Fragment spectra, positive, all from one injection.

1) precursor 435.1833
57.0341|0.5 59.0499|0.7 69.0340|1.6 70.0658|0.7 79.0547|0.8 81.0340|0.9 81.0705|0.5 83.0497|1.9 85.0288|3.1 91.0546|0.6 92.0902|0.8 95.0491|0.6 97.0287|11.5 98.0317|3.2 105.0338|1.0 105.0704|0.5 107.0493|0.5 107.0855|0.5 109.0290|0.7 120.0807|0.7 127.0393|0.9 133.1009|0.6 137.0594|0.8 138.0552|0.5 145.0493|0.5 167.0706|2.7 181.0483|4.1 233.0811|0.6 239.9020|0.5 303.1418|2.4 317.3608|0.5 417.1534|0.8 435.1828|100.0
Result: Losses from the precursor: C5H8O4 to 303.1418. Small ions: 167.0706 C9H11O3+, 133.1009 C10H13+, 127.0393 C6H7O3+, 120.0807 C8H10N+, 109.0290 C6H5O2+, 97.0287 C5H5O2+, 95.0491 C6H7O+, 91.0546 C7H7+, 85.0288 C4H5O2+, 83.0497 C5H7O+, 81.0340 C5H5O+, 79.0547 C6H7+, 69.0340 C4H5O+. Collision energy 27.5.

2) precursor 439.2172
55.0550|7.1 [C4H7+] 57.0343|9.8 [C3H5O+] 67.0549|60.2 [C5H7+] 69.0341|31.9 [C4H5O+] 69.0705|4.4 [C5H9+] 71.0497|16.1 [C4H7O+] 81.0338|3.3 81.0704|15.1 [C6H9+] 83.0862|8.6 [C6H11+] 85.0289|30.3 [C4H5O2+] 85.0653|8.1 [C5H9O+] 87.0445|17.3 [C4H7O2+] 95.0858|3.6 97.0287|26.7 [C5H5O2+] 107.0856|4.4 [C8H11+] 109.1014|100.0 [C8H13+] 115.0391|17.6 [C5H7O3+] 125.0957|7.0 [C8H13O+] 126.0912|3.8 127.0389|3.8 127.1117|25.9 [C8H15O+] 133.0496|12.2 [C5H9O4+] 136.0752|3.2 145.0495|3.9
Result: Likely formula C19H34O11 ([M+H]+, ion C19H35O11+). Likely class: Fatty Acyls. Collision energy 27.5.

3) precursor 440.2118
55.0550|11.8 [C4H7+] 57.0342|38.5 [C3H5O+] 67.0549|53.9 [C5H7+] 69.0341|100.0 [C4H5O+] 69.0705|20.7 [C5H9+] 71.0498|18.6 [C4H7O+] 81.0338|8.3 [C5H5O+] 81.0704|14.8 [C6H9+] 83.0857|14.3 [C6H11+] 85.0288|78.9 [C4H5O2+] 85.0652|14.0 [C5H9O+] 87.0444|55.5 [C4H7O2+] 93.0701|19.9 [C7H9+] 95.0858|9.8 [C7H11+] 97.0286|60.7 [C5H5O2+] 109.0653|9.8 [C7H9O+] 109.1014|39.1 [C8H13+] 110.1046|16.5 111.0806|76.9 [C7H11O+] 113.0963|11.9 [C7H13O+] 115.0390|48.9 [C5H7O3+] 127.0391|8.9 [C6H7O3+] 127.0755|21.0 [C7H11O2+] 127.1118|15.0 [C8H15O+] 129.0908|97.9 [C7H13O2+] 133.0494|36.3 [C5H9O4+] 139.0755|9.0 [C8H11O2+] 139.1115|17.4 [C9H15O+] 145.0494|8.7 [C6H9O4+] 150.0760|9.9 [C5H12NO4+] 181.1221|12.7 [C11H17O2+] 199.1325|48.2 [C11H19O3+] 243.1591|9.0 [C13H23O4+] 261.1342|8.5 [C12H21O6+] 273.1324|13.3 291.1432|34.0 [C13H23O7+]
Result: Best ion formula, uncertain: C18H34NO11+. Collision energy 27.5.

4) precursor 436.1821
57.0343|32.9 [C3H5O+] 59.0499|7.2 [C3H7O+] 69.0341|100.0 [C4H5O+] 75.0445|5.9 [C3H7O2+] 79.0546|6.5 [C6H7+] 81.0340|10.6 [C5H5O+] 81.0703|5.4 [C6H9+] 85.0289|82.1 [C4H5O2+] 87.0445|55.4 [C4H7O2+] 93.0701|5.4 [C7H9+] 95.0495|7.9 [C6H7O+] 97.0287|61.2 [C5H5O2+] 99.0445|5.2 [C5H7O2+] 105.0337|39.1 [C7H5O+] 105.0699|6.6 [C8H9+] 107.0492|5.5 [C7H7O+] 109.0285|4.6 [C6H5O2+] 111.0443|10.5 [C6H7O2+] 115.0390|57.7 [C5H7O3+] 123.0441|11.4 [C7H7O2+] 124.0393|8.6 125.0598|29.7 [C7H9O2+] 127.0393|10.9 [C6H7O3+] 133.0495|49.8 [C5H9O4+] 133.1010|5.1 [C10H13+] 137.0593|7.8 [C8H9O2+] 140.0466|8.7 145.0495|11.2 [C6H9O4+] 150.0759|8.6 [C5H12NO4+] 151.0392|10.9 [C8H7O3+] 167.0700|15.4 [C9H11O3+] 181.0492|34.3 [C9H9O4+] 191.0700|4.9 [C11H11O3+] 237.1844|5.9 [C15H25O2+] 267.0858|5.9 313.0915|15.2
Result: [M+NH4]+ of C18H26O11; a weak lead is COc1ccc(OC2OC(COC3OCC(O)(CO)C3O)C(O)C(O)C2O)cc1 or something close to it. Collision energy 27.5.
Ranked candidates for C18H26O11 [M+NH4]+: COc1ccc(OC2OC(COC3OCC(O)(CO)C3O)C(O)C(O)C2O)cc1: 30%; Orcinol 1-O-apiofuranosyl-(1->6)-glucopyranoside, Cc1cc(O)cc(OC2OC(COC3OCC(O)(CO)C3O)C(O)C(O)C2O)c1: 7%; not listed: 63%

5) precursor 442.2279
55.0549|6.5 [C4H7+] 57.0342|44.5 [C3H5O+] 59.0497|7.2 [C3H7O+] 69.0341|85.7 [C4H5O+] 71.0497|34.6 [C4H7O+] 79.0546|8.5 [C6H7+] 81.0339|6.7 [C5H5O+] 81.0703|76.7 [C6H9+] 83.0861|13.3 [C6H11+] 85.0289|72.5 [C4H5O2+] 87.0444|48.9 [C4H7O2+] 92.0901|8.7 95.0858|28.5 [C7H11+] 97.0287|74.3 [C5H5O2+] 109.0286|7.7 [C6H5O2+] 113.0962|100.0 [C7H13O+] 115.0390|58.7 [C5H7O3+] 121.1010|11.5 [C9H13+] 123.0440|6.2 [C7H7O2+] 127.0387|10.0 [C6H7O3+] 131.1064|52.9 [C7H15O2+] 133.0492|44.4 [C5H9O4+] 137.0595|72.6 [C8H9O2+] 145.0495|7.7 [C6H9O4+] 145.1011|6.4 [C11H13+] 163.1115|7.4 [C11H15O+] 167.0699|32.8 [C9H11O3+] 191.1063|12.7 [C12H15O2+] 211.0748|7.0 [C14H11O2+] 227.1274|14.0 [C12H19O4+] 271.0953|6.9 288.0982|33.0 293.1588|10.7 [C13H25O7+] 302.1141|20.8 303.1223|22.9 377.1569|20.4
Result: Likely formula C18H32O11 ([M+NH4]+, ion C18H36NO11+). Collision energy 27.5.
Ranked candidates for C18H32O11 [M+NH4]+: CC(=CCOC1OC(COC2OCC(O)(CO)C2O)C(O)C(O)C1O)C(C)(C)O: 10%; not listed: 90%

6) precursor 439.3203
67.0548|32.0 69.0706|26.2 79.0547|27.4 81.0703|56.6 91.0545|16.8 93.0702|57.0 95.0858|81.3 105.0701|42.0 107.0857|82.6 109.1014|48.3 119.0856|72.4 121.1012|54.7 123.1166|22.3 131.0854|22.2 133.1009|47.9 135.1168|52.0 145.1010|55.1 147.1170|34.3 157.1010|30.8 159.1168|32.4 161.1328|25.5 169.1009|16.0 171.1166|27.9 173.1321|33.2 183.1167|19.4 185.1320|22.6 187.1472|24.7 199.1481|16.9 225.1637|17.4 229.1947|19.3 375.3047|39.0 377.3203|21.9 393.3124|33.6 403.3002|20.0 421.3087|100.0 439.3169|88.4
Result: Losses from the precursor: 2 H2O to 403.3002, CH2O2 + H2O to 375.3047. Small ions: 173.1321 C13H17+, 171.1166 C13H15+, 169.1009 C13H13+, 161.1328 C12H17+, 159.1168 C12H15+, 157.1010 C12H13+, 147.1170 C11H15+, 145.1010 C11H13+, 135.1168 C10H15+, 133.1009 C10H13+, 131.0854 C10H11+, 123.1166 C9H15+, 121.1012 C9H13+, 119.0856 C9H11+, 109.1014 C8H13+, 107.0857 C8H11+, 105.0701 C8H9+, 95.0858 C7H11+, 93.0702 C7H9+, 91.0545 C7H7+, 81.0703 C6H9+, 79.0547 C6H7+, 67.0548 C5H7+. Commonly read as 91.0545 (benzyl or tropylium), though other structures fit. Collision energy 27.5.

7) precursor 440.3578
55.0550|5.0 [C4H7+] 57.0707|37.9 [C4H9+] 67.0548|4.9 [C5H7+] 69.0704|7.2 [C5H9+] 71.0862|30.7 [C5H11+] 73.0652|7.7 [C4H9O+] 81.0704|5.4 [C6H9+] 83.0860|7.5 [C6H11+] 85.1017|27.3 [C6H13+] 89.0601|100.0 [C4H9O2+] 93.0701|6.6 [C7H9+] 95.0858|6.5 [C7H11+] 105.0702|5.2 [C8H9+] 107.0859|8.6 [C8H11+] 109.1014|4.5 [C8H13+] 119.0855|8.3 [C9H11+] 121.1012|4.8 [C9H13+] 133.0856|28.2 [C6H13O3+] 135.1166|4.1 [C10H15+] 145.1011|4.8 [C11H13+] 177.1117|10.8 [C8H17O4+] 229.2157|7.8 [C14H29O2+] 283.1739|15.0 423.3304|38.0
Result: [M+NH4]+ of C22H46O7; a weak lead is CCCCCCCCCCOCCOCCOCCOCCOCCOCCO or something close to it. Likely class: Organooxygen compounds. Collision energy 27.5.
Ranked candidates for C22H46O7 [M+NH4]+: CCCCCCCCCCOCCOCCOCCOCCOCCOCCO: 35%; not listed: 65%

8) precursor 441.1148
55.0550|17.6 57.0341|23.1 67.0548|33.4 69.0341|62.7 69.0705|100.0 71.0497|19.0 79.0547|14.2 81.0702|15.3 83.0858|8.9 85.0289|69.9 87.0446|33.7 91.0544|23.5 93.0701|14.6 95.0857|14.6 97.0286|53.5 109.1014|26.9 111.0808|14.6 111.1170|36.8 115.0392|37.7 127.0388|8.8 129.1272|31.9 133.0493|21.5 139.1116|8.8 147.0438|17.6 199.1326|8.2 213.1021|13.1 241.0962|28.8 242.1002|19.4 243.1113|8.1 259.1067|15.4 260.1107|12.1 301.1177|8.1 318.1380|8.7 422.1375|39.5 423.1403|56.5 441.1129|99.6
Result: Small ions: 139.1116 C9H15O+, 129.1272 C8H17O+, 127.0388 C6H7O3+, 115.0392 C5H7O3+, 111.1170 C8H15+, 111.0808 C7H11O+, 109.1014 C8H13+, 97.0286 C5H5O2+, 95.0857 C7H11+, 93.0701 C7H9+, 91.0544 C7H7+, 87.0446 C4H7O2+, 85.0289 C4H5O2+, 83.0858 C6H11+, 81.0702 C6H9+, 79.0547 C6H7+, 71.0497 C4H7O+, 67.0548 C5H7+. Commonly read as 91.0544 (benzyl or tropylium), though other structures fit. Collision energy 27.5.

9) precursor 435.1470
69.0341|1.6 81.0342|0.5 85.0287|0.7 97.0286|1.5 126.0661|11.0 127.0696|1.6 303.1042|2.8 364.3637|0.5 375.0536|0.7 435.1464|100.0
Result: Ranked ion formulas (unconfirmed): C14H23N6O10+, score 0.17. Losses from the precursor: C5H8O4 to 303.1042. Small ions: 126.0661 C5H8N3O+, 97.0286 C5H5O2+, 85.0287 C4H5O2+, 69.0341 C4H5O+. Collision energy 27.5.

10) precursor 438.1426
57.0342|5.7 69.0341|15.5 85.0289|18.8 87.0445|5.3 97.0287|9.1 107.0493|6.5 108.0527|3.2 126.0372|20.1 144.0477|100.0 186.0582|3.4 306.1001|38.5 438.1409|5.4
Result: Ranked ion formulas (unconfirmed): C17H28NO10S+, score 0.41. Losses from the precursor: C5H8O4 to 306.1001. Small ions: 107.0493 C7H7O+, 97.0287 C5H5O2+, 87.0445 C4H7O2+, 85.0289 C4H5O2+. Collision energy 27.5.

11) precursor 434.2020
57.0343|15.5 [C3H5O+] 69.0341|13.1 [C4H5O+] 71.0495|5.1 [C4H7O+] 75.0444|4.4 [C3H7O2+] 81.0339|4.9 [C5H5O+] 85.0290|30.2 [C4H5O2+] 87.0445|4.8 [C4H7O2+] 89.0601|4.8 [C4H9O2+] 91.0546|6.2 [C7H7+] 92.0902|4.5 97.0289|13.5 [C5H5O2+] 103.0545|38.0 [C8H7+] 105.0337|5.9 [C7H5O+] 110.0365|5.9 119.0490|13.0 [C8H7O+] 121.0284|17.7 [C7H5O2+] 121.0648|7.6 [C8H9O+] 123.0441|15.9 [C7H7O2+] 127.0391|5.8 [C6H7O3+] 131.0491|100.0 [C9H7O+] 137.0597|23.6 [C8H9O2+] 138.0675|20.0 [C8H10O2+•] 145.0496|5.9 [C6H9O4+] 147.0436|5.2 [C9H7O2+] 148.0518|11.5 [C9H8O2+•] 151.0756|9.6 [C9H11O2+] 163.0384|17.5 [C9H7O3+] 163.0751|40.8 [C10H11O2+] 166.0624|21.5 [C9H10O3+•] 181.0852|15.0 [C10H13O3+] 237.1110|9.6 255.1223|35.9 [C13H19O5+]
Result: [M+NH4]+ of C19H28O10; a weak lead is COc1cc(C=CCO)ccc1OC(CO)COC1OC(CO)C(O)C(O)C1O or something close to it. Collision energy 27.5.
Ranked candidates for C19H28O10 [M+NH4]+: COc1cc(C=CCO)ccc1OC(CO)COC1OC(CO)C(O)C(O)C1O: 28%; COc1cc(C=CCOC(CO)COC2OC(CO)C(O)C(O)C2O)ccc1O: 13%; not listed: 59%

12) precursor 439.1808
57.0707|58.7 [C4H9+] 69.0706|3.6 79.0546|5.5 [C6H7+] 81.0704|28.4 [C6H9+] 85.0289|7.4 [C4H5O2+] 85.0653|30.2 [C5H9O+] 97.0650|3.9 109.0650|26.4 [C7H9O+] 115.0754|9.9 [C6H11O2+] 127.0753|100.0 [C7H11O2+] 143.0702|3.2 145.0857|58.5 [C7H13O3+]
Result: Best ion formula, uncertain: C18H31O12+. Collision energy 27.5.

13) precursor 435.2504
55.0550|37.7 [C4H7+] 57.0343|24.6 [C3H5O+] 57.0706|7.1 [C4H9+] 67.0549|88.2 [C5H7+] 69.0706|42.3 [C5H9+] 79.0547|26.5 [C6H7+] 81.0704|96.4 [C6H9+] 83.0496|3.2 83.0860|21.8 [C6H11+] 91.0546|21.9 [C7H7+] 93.0702|29.3 [C7H9+] 95.0859|85.3 [C7H11+] 97.0652|3.5 97.1014|11.1 [C7H13+] 98.9845|95.3 [H4O4P+] 105.0704|15.0 [C8H9+] 107.0858|19.1 [C8H11+] 109.1013|28.1 [C8H13+] 119.0854|16.6 [C9H11+] 121.1012|17.5 [C9H13+] 123.1170|12.6 [C9H15+] 133.1010|12.9 [C10H13+] 137.1325|6.5 [C10H17+] 147.0444|13.3 [C9H7O2+] 147.1164|6.8 [C11H15+] 149.1324|3.5 155.0103|32.6 [C3H8O5P+] 161.1329|3.5 173.0210|9.7 [C3H10O6P+] 175.1480|3.5 245.2262|11.1 [C18H29+] 263.2369|26.8 [C18H31O+] 337.2731|100.0 [C21H37O3+ (loss of H3PO4)]
Result: Tentatively the lipid LPA 18:2 (C21H39O7P, [M+H]+). Collision energy 27.5.

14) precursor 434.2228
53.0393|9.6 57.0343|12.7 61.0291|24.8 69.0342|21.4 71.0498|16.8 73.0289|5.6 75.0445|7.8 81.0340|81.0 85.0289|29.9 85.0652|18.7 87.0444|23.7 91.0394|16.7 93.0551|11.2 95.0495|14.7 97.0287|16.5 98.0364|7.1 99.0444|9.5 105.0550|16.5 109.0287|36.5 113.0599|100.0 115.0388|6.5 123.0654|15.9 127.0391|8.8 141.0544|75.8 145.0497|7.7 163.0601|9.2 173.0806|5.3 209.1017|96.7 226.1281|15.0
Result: Ranked ion formulas (unconfirmed): C16H36NO12+, score 0.46. Small ions: 163.0601 C6H11O5+, 145.0497 C6H9O4+, 141.0544 C7H9O3+, 127.0391 C6H7O3+, 123.0654 C4H11O4+, 115.0388 C5H7O3+, 113.0599 C6H9O2+, 109.0287 C6H5O2+, 105.0550 C4H9O3+, 99.0444 C5H7O2+, 97.0287 C5H5O2+, 95.0495 C6H7O+, 93.0551 C3H9O3+, 91.0394 C3H7O3+, 87.0444 C4H7O2+, 85.0652 C5H9O+, 85.0289 C4H5O2+, 81.0340 C5H5O+, 75.0445 C3H7O2+, 73.0289 C3H5O2+. Collision energy 27.5.

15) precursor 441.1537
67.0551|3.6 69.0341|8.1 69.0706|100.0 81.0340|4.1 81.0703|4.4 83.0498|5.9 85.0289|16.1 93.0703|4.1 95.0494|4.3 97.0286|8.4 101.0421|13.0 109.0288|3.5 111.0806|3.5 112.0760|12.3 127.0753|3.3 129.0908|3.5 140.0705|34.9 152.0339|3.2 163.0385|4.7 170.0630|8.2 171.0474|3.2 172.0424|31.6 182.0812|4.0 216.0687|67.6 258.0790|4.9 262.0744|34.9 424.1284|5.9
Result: Small ions: 140.0705 C7H10NO2+, 112.0760 C6H10NO+, 97.0286 C5H5O2+, 85.0289 C4H5O2+, 83.0498 C5H7O+. Collision energy 27.5.

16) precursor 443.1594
57.0343|4.0 [C3H5O+] 69.0342|7.2 [C4H5O+] 69.0706|4.6 [C5H9+] 71.0498|9.6 [C4H7O+] 81.0452|20.1 [C4H5N2+] 82.0531|8.2 85.0289|10.4 [C4H5O2+] 85.0651|3.7 97.0287|6.2 [C5H5O2+] 113.0599|14.2 [C6H9O2+] 113.0964|3.3 122.0713|83.6 [C6H8N3+] 123.0791|100.0 [C6H9N3+•] 131.0701|24.4 [C6H11O3+] 132.0737|4.7 165.0767|3.3 281.1061|38.7 443.1592|48.6 [C18H27N4O7S+ (precursor)]
Result: Best ion formula, uncertain: C18H27N4O7S+. Collision energy 27.5.
Ranked candidates for C18H26N4O7S [M+H]+: Cc1ncc(Cn2c(C)c(CCOC3OC(CO)C(O)C(O)C3O)sc2=O)c(N)n1 (in silico): 17%; not listed: 83%

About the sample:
Species named by the depositors: Crataegus pinnatifida
Mass spectrometer: Q Exactive
Data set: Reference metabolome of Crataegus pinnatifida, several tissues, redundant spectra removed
